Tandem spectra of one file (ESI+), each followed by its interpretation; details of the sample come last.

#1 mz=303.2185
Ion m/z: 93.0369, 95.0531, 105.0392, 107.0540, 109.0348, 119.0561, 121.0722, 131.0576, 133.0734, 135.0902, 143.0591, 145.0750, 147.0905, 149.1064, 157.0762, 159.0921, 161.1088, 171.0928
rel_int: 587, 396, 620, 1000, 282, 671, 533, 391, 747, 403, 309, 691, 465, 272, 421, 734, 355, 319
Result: By mass alone: 159.0921 C10H11N2+, 157.0762 C10H9N2+. Possible markers: 159.0921 (tryptophan immonium). No formula scored well. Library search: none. RT 3.4 min.

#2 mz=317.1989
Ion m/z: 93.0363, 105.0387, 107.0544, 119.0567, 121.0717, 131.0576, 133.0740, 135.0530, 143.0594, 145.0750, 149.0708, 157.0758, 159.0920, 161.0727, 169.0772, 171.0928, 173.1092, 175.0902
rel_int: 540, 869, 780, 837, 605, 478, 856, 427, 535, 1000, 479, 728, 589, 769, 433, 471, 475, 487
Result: By mass alone: 159.0920 C10H11N2+, 157.0758 C10H9N2+. Possible markers: 159.0920 (tryptophan immonium). No formula scored well. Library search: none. RT 3.6 min.

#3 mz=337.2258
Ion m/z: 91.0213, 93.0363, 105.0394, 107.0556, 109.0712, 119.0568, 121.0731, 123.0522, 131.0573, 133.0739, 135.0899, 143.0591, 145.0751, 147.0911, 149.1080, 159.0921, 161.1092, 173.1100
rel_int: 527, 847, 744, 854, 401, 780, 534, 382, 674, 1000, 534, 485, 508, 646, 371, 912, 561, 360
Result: By mass alone: 159.0921 C10H11N2+, 147.0911 C9H11N2+. Possible markers: 159.0921 (tryptophan immonium). No formula scored well. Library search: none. RT 4.1 min.

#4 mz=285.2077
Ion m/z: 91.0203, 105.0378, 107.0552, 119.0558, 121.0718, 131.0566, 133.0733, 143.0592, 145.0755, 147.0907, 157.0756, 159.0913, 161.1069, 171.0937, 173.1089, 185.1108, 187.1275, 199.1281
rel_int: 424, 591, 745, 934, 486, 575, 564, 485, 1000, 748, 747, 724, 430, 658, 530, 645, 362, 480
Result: By mass alone: 161.1069 C10H13N2+, 159.0913 C10H11N2+, 157.0756 C10H9N2+, 145.0755 C9H9N2+. Possible markers: 159.0913 (tryptophan immonium). No formula scored well. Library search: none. RT 3.7 min.

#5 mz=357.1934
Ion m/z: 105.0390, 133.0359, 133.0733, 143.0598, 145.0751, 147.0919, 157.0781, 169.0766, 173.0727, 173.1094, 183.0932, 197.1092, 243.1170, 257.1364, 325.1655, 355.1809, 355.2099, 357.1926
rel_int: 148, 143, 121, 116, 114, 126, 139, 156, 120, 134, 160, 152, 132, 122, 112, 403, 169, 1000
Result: Neutral losses: CH4O to 325.1655. By mass alone: 169.0766 C11H9N2+, 147.0919 C9H11N2+, 143.0598 C9H7N2+. No formula scored well. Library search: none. RT 3.9 min.

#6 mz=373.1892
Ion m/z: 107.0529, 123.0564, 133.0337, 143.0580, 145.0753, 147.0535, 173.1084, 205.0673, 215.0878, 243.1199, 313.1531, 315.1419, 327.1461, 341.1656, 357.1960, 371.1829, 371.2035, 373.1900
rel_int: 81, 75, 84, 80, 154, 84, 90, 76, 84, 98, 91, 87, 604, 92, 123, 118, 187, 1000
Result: Best ion formula, uncertain: C22H26N2NaO2+. RT 4.0 min.

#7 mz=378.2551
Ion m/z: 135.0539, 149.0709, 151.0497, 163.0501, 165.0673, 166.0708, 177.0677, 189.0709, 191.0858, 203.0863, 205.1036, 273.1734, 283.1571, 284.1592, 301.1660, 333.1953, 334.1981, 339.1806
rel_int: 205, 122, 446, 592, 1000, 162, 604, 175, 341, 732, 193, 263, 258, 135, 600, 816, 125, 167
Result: Neutral losses: C2H7N to 333.1953. No formula scored well. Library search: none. RT 3.2 min.

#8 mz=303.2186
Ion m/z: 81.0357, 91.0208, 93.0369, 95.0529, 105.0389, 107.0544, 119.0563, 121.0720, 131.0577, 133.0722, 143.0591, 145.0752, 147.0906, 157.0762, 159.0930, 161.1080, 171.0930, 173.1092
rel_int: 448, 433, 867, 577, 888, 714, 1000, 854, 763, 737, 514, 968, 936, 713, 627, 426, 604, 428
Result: By mass alone: 157.0762 C10H9N2+. No formula scored well. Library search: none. RT 4.0 min.

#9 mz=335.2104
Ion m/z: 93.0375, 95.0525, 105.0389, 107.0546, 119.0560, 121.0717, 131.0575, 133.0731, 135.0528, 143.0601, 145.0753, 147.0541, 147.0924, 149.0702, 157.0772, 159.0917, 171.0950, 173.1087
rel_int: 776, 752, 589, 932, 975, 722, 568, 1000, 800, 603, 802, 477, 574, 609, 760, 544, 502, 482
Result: By mass alone: 159.0917 C10H11N2+, 143.0601 C9H7N2+. Possible markers: 159.0917 (tryptophan immonium). No formula scored well. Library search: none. RT 3.9 min.

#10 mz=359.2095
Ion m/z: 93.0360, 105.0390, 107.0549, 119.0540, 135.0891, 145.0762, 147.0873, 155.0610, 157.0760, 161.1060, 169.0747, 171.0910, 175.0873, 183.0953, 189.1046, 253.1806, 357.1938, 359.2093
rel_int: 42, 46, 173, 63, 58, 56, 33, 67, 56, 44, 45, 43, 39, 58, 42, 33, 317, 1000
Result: By mass alone: 157.0760 C10H9N2+, 155.0610 C10H7N2+, 145.0762 C9H9N2+. No formula scored well. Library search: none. RT 2.9 min.

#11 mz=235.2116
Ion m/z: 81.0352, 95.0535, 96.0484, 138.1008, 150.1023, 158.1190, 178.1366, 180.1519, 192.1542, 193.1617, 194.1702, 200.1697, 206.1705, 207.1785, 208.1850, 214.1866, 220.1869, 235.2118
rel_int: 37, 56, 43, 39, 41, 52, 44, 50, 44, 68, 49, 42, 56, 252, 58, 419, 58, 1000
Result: No formula scored well. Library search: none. RT 3.1 min.

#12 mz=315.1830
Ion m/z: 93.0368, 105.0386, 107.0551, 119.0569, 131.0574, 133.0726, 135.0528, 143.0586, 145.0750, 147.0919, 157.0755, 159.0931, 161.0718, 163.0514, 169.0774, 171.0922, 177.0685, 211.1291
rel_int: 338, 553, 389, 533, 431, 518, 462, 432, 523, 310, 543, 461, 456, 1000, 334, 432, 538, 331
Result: By mass alone: 171.0922 C11H11N2+, 157.0755 C10H9N2+, 147.0919 C9H11N2+. No formula scored well. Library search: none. RT 3.5 min.

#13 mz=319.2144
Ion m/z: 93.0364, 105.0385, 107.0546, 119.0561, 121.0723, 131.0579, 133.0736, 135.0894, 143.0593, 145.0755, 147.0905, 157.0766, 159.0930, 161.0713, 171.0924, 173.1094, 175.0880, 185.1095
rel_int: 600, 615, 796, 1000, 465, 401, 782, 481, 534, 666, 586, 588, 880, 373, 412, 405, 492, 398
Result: By mass alone: 145.0755 C9H9N2+. No formula scored well. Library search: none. RT 3.4 min.

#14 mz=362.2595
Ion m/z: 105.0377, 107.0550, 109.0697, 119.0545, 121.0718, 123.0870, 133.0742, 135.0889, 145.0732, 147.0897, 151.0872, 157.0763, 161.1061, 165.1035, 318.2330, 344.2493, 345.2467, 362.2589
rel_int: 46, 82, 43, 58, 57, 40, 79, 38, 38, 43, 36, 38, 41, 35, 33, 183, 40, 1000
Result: Neutral losses: H2O to 344.2493. By mass alone: 157.0763 C10H9N2+, 151.0872 C8H11N2O+. No formula scored well. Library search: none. RT 4.0 min.

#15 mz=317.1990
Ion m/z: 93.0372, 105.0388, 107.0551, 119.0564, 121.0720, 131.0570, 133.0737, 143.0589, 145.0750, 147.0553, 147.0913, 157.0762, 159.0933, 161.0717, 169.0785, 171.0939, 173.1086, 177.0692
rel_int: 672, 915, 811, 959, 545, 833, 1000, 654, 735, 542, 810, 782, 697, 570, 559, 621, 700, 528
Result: By mass alone: 157.0762 C10H9N2+, 147.0913 C9H11N2+. No formula scored well. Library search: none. RT 2.8 min.

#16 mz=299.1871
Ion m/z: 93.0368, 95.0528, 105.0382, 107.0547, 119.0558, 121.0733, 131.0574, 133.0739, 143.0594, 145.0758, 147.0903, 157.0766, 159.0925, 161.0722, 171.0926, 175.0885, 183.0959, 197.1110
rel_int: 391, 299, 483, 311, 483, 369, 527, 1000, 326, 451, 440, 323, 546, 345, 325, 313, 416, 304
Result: By mass alone: 157.0766 C10H9N2+, 145.0758 C9H9N2+. No formula scored well. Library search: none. RT 3.7 min.

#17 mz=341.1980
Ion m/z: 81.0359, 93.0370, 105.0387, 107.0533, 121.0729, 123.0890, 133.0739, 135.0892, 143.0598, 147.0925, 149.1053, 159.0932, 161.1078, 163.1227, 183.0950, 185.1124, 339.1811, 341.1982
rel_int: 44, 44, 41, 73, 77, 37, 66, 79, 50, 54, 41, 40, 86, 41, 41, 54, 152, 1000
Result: By mass alone: 163.1227 C10H15N2+, 161.1078 C10H13N2+, 143.0598 C9H7N2+. No formula scored well. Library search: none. RT 3.4 min.

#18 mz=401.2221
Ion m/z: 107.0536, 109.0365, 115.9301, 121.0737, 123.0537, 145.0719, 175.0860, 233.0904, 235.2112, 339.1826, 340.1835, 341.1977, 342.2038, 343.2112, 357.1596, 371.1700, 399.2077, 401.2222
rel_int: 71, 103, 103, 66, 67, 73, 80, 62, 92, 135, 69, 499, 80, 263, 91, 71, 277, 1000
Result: No formula scored well. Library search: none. RT 3.5 min.

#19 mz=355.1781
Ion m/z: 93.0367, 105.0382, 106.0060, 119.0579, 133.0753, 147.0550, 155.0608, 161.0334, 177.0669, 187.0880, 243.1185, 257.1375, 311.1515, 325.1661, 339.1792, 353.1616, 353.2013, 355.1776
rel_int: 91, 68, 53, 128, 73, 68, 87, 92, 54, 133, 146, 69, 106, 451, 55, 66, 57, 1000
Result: Neutral losses: CH2O to 325.1661. By mass alone: 155.0608 C10H7N2+. No formula scored well. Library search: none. RT 3.8 min.

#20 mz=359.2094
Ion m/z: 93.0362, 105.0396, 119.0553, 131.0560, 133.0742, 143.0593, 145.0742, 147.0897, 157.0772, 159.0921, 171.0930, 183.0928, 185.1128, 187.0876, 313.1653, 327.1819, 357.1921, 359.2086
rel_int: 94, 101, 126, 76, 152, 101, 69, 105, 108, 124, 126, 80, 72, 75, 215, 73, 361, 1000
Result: Neutral losses: CH4O to 327.1819. By mass alone: 159.0921 C10H11N2+. Possible markers: 159.0921 (tryptophan immonium). No formula scored well. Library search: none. RT 4.1 min.

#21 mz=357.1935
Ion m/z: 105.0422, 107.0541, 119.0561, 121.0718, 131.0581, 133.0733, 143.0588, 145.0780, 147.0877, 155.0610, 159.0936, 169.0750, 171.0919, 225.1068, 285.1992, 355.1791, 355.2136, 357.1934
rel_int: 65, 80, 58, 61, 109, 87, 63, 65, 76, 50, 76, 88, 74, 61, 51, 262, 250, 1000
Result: By mass alone: 171.0919 C11H11N2+. No formula scored well. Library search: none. RT 2.7 min.

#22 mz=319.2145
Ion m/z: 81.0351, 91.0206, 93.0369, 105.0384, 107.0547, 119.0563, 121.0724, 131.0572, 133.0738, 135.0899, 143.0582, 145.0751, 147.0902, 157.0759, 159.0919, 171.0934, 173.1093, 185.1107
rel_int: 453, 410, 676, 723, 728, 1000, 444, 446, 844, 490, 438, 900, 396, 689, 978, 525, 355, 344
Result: By mass alone: 159.0919 C10H11N2+, 157.0759 C10H9N2+. Possible markers: 159.0919 (tryptophan immonium). No formula scored well. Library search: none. RT 3.8 min.

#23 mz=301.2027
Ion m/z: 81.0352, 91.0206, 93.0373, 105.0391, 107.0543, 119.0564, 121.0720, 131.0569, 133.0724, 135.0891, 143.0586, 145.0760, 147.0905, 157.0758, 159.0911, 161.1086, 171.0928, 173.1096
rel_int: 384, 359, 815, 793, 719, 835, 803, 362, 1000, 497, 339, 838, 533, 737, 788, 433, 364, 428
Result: By mass alone: 157.0758 C10H9N2+, 145.0760 C9H9N2+. No formula scored well. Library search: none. RT 3.4 min.

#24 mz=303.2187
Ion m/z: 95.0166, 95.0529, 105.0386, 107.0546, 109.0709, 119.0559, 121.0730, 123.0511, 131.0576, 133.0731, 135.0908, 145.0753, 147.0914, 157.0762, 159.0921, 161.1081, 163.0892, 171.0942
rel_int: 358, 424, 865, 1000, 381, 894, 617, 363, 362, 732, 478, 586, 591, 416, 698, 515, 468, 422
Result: By mass alone: 159.0921 C10H11N2+, 157.0762 C10H9N2+, 147.0914 C9H11N2+. Possible markers: 159.0921 (tryptophan immonium). No formula scored well. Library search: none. RT 2.6 min.

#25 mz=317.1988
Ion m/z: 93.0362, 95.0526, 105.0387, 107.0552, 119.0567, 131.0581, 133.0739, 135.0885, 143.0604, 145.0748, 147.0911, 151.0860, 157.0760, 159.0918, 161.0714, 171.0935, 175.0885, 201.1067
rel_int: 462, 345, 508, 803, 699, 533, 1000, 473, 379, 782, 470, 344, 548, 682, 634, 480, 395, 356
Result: By mass alone: 159.0918 C10H11N2+, 157.0760 C10H9N2+, 147.0911 C9H11N2+, 143.0604 C9H7N2+. Possible markers: 159.0918 (tryptophan immonium). No formula scored well. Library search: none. RT 4.0 min.

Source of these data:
Source: Sarcophyton glaucum
Acquired on: maXis
Study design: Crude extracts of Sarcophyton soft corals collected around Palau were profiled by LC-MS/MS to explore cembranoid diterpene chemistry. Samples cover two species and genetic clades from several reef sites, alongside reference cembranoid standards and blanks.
Material: soft coral crude extract
Extract: dichloromethane-methanol (1:1)
Method: C18 reverse phase, ESI positive, maXis
Setting: Short Drop-Off
Latitude and longitude as deposited: 7.27 N, 134.53 E
Strain: S. glaucum clade F
Study: Sarcophyton coral samples from Palau
Repository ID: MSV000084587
